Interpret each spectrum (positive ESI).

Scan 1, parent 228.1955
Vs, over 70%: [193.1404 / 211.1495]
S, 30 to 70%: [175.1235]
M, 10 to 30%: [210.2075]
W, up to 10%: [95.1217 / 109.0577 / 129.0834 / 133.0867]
Tentative composition C13H26NO2+. This scan alone may not settle the call. Much of the strong signal is not assigned to this ion. It comes off at 582 s.

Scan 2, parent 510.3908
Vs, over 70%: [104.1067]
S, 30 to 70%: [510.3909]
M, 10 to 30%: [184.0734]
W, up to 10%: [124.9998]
Likely the lipid LPC O-18:0 (C26H56NO6P, [M+H]+). Estimated probability 0.75. It comes off at 592 s.
Peaks: m/z 510.3909 C26H57NO6P+ precursor | m/z 184.0734 C5H15NO4P+ | m/z 104.1067 C5H14NO+

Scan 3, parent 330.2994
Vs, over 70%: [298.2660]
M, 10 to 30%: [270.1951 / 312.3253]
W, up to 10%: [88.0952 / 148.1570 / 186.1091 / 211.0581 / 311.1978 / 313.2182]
Tentative composition C19H40NO3+. This scan alone may not settle the call. Much of the strong signal is not assigned to this ion. It comes off at 599 s.

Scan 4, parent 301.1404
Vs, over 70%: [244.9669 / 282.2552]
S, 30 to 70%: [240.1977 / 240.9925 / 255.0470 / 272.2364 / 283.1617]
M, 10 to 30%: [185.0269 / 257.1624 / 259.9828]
Tentative composition C16H22NaO4+. It comes off at 618 s.

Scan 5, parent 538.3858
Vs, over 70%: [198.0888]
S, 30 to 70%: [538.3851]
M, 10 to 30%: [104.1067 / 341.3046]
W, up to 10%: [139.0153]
C27H57NO7P+; most likely C27H56NO7P as [M+H]+. No structure assigned. Class: Glycerophospholipids. Estimated probability 0.87. It comes off at 628 s.
Peaks: m/z 538.3851 C27H57NO7P+ precursor | m/z 341.3046 C21H41O3+ | m/z 198.0888 C6H17NO4P+ | m/z 104.1067 C5H14NO+
Candidates, with the chance of each: CCCCCCCCCCCCCCCCOCC(COP(=O)([O-])OCCC[N+](C)(C)C)OC(C)=O as [M+H]+, p=0.07 | CCCCCCCCCCCCCCCCOCC(COP(=O)(OC)OCC[N+](C)(C)C)OC(C)=O as [M]+, p=0.04 | CCCCCCCCCCCCCCCCCC(=O)OCC(O)COP(=O)([O-])OCCC[N+](C)(C)C as [M+H]+, p=0.04 | something else, p=0.85

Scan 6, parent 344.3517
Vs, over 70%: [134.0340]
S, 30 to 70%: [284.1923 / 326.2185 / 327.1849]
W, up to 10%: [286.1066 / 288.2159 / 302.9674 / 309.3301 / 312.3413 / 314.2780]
Tentative composition C21H46NO2+. This scan alone may not settle the call. It comes off at 635 s.

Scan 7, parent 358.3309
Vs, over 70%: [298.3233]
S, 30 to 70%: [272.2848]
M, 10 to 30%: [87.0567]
Tentative composition C21H44NO3+. Estimated probability 0.88. It comes off at 638 s.
Candidates for C21H40O3 [M+NH4]+, with the chance of each: 2-methoxyethyl (Z)-octadec-9-enoate, CCCCCCCCC=CCCCCCCCC(=O)OCCOC, p=0.09 | 3-hydroxypropyl (E)-octadec-9-enoate, CCCCCCCCC=CCCCCCCCC(=O)OCCCO, p=0.03 | something else, p=0.88

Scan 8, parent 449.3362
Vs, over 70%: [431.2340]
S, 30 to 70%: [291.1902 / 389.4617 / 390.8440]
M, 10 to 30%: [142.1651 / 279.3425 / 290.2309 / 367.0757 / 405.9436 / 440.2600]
Tentative composition C26H45N2O4+. This scan alone may not settle the call. Much of the strong signal is not assigned to this ion. It comes off at 648 s.

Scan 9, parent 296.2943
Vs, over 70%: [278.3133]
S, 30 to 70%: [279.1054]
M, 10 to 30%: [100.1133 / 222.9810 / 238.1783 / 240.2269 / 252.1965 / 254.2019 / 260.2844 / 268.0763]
Tentative composition C19H38NO+. This scan alone may not settle the call. Much of the strong signal is not assigned to this ion. It comes off at 652 s.

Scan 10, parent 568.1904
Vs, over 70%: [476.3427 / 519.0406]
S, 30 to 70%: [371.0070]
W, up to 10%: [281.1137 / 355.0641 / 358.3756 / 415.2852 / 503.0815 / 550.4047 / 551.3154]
Reads as siloxane background ion. This scan alone may not settle the call. Estimated probability 0.93. It comes off at 661 s.

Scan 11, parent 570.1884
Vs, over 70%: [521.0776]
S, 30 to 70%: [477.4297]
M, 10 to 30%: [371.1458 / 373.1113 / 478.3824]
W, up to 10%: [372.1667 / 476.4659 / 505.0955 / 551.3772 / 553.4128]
Tentative composition C28H32N3O8S+. This scan alone may not settle the call. Much of the strong signal is not assigned to this ion. It comes off at 666 s.

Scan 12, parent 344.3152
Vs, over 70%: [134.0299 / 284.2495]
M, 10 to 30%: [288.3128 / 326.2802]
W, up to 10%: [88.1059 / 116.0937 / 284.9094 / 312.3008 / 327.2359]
The ion is C20H42NO3+. This scan alone may not settle the call. It comes off at 672 s.

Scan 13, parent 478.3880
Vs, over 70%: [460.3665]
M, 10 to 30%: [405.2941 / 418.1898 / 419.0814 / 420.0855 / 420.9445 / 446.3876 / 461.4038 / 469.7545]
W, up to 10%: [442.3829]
Tentative composition C29H52NO4+. Much of the strong signal is not assigned to this ion. It comes off at 675 s.

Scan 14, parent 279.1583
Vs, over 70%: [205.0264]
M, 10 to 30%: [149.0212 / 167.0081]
Tentative composition C16H23O4+. Much of the strong signal is not assigned to this ion. It comes off at 677 s.

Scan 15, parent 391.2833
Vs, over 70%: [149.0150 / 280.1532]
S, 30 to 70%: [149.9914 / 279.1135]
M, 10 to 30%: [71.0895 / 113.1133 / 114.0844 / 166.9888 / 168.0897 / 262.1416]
Tentative composition C24H39O4+. This scan alone may not settle the call. Much of the strong signal is not assigned to this ion. It comes off at 678 s.

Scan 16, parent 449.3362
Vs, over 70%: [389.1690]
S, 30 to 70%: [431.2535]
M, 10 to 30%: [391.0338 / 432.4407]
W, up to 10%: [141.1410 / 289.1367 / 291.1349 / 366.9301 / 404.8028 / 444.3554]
Tentative composition C26H45N2O4+. This scan alone may not settle the call. Much of the strong signal is not assigned to this ion. It comes off at 678 s.

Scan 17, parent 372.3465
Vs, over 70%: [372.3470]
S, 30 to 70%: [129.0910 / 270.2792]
The ion is C22H46NO3+. This scan alone may not settle the call. Estimated probability 0.91. It comes off at 680 s.
Peaks: m/z 372.3470 C22H46NO3+ precursor | m/z 270.2792 C17H36NO+ | m/z 129.0910 C7H13O2+

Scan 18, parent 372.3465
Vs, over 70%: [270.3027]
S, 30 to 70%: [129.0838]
Tentative composition C22H46NO3+. This scan alone may not settle the call. It comes off at 680 s.

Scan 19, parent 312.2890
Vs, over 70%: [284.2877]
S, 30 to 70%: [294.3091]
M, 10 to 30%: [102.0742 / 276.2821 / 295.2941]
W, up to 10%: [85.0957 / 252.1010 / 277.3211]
Tentative composition C19H38NO2+. Much of the strong signal is not assigned to this ion. It comes off at 682 s.

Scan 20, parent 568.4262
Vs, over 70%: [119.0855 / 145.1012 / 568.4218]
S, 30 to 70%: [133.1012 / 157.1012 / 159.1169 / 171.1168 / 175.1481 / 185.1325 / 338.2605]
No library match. Tentative formulas, best first: C36H59NO2P+, score 0.16. Fragments with one fitting formula: 171.1168 C13H15+, 159.1169 C12H15+, 157.1012 C12H13+, 145.1012 C11H13+, 133.1012 C10H13+, 119.0855 C9H11+. It comes off at 683 s.

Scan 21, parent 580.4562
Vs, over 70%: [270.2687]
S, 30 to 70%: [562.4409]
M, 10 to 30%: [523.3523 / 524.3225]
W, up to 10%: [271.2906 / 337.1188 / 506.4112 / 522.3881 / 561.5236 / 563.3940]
The ion is C34H62NO6+. This scan alone may not settle the call. Much of the strong signal is not assigned to this ion. It comes off at 702 s.

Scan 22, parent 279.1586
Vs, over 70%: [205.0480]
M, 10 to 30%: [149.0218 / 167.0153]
Tentative composition C16H23O4+. Much of the strong signal is not assigned to this ion. It comes off at 704 s.

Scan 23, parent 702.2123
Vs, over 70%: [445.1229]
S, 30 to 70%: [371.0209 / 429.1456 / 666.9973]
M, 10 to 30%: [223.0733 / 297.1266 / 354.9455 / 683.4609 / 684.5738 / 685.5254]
Reads as siloxane background ion. This scan alone may not settle the call. Estimated probability 0.93. It comes off at 711 s.

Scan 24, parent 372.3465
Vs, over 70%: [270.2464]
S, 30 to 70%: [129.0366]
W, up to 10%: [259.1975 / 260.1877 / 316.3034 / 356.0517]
Tentative composition C22H46NO3+. This scan alone may not settle the call. Much of the strong signal is not assigned to this ion. It comes off at 717 s.

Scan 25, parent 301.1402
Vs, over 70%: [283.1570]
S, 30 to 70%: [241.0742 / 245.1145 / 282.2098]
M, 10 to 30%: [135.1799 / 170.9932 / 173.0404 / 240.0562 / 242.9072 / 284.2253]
Tentative composition C16H22NaO4+. It comes off at 729 s.

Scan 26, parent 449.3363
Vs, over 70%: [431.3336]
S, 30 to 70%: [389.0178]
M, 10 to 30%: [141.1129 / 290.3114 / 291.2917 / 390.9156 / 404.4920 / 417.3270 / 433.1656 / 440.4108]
Tentative composition C26H45N2O4+. This scan alone may not settle the call. Much of the strong signal is not assigned to this ion. It comes off at 730 s.

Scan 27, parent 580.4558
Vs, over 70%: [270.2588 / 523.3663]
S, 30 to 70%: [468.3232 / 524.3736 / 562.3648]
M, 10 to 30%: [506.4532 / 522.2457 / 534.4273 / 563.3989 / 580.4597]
Tentative composition C34H62NO6+. This scan alone may not settle the call. Much of the strong signal is not assigned to this ion. It comes off at 737 s.

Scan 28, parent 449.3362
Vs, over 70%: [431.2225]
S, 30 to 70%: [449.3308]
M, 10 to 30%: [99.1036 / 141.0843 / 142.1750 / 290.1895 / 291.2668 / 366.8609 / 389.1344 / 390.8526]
Tentative composition C26H45N2O4+. This scan alone may not settle the call. Much of the strong signal is not assigned to this ion. It comes off at 755 s.

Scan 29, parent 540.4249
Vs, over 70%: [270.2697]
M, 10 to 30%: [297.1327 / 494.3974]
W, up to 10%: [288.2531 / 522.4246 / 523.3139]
Tentative composition C31H58NO6+. This scan alone may not settle the call. Much of the strong signal is not assigned to this ion. It comes off at 769 s.

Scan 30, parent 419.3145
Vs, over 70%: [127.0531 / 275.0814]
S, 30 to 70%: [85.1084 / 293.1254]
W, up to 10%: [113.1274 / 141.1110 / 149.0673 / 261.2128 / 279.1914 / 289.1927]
Tentative composition C26H43O4+. This scan alone may not settle the call. Much of the strong signal is not assigned to this ion. It comes off at 775 s.

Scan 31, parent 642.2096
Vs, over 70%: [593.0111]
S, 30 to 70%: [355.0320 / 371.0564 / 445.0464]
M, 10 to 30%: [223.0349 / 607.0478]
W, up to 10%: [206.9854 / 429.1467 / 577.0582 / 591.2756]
Reads as siloxane background ion. This scan alone may not settle the call. Estimated probability 0.93. It comes off at 778 s.

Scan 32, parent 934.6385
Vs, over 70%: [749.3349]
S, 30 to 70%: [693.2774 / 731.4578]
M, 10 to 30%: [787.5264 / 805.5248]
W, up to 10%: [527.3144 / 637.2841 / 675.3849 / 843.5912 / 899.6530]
Tentative composition C56H88NO10+. This scan alone may not settle the call. Much of the strong signal is not assigned to this ion. It comes off at 784 s.

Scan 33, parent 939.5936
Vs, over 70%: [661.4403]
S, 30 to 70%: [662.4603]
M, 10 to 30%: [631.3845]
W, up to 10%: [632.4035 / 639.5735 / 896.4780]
Tentatively CC(C)(C)c1cc(CCC(=O)OCC(CO)(COC(=O)CCc2cc(C(C)(C)C)c(O)c(C(C)(C)C)c2)COC(=O)CCc2cc(C(C)(C)C)c(O)c(C(C)(C)C)c2)cc(C(C)(C)C)c1O (C56H84O10, [M+Na]+). This ion alone may not settle the call. Estimated probability 0.64. It comes off at 788 s.
Peaks: m/z 661.4403 C40H62NaO6+ | m/z 631.3845 C36H55O9+

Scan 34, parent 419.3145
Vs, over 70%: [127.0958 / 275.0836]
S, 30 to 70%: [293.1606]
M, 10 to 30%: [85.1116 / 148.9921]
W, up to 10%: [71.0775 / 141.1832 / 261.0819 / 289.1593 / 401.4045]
The ion is C26H43O4+. This scan alone may not settle the call. Much of the strong signal is not assigned to this ion. It comes off at 805 s.

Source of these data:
Species: Homo sapiens
Study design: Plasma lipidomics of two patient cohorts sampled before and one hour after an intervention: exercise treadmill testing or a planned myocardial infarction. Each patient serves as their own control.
Material: plasma
Method: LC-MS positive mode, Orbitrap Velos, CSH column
Extract: modified Folch chloroform/methanol
Dataset: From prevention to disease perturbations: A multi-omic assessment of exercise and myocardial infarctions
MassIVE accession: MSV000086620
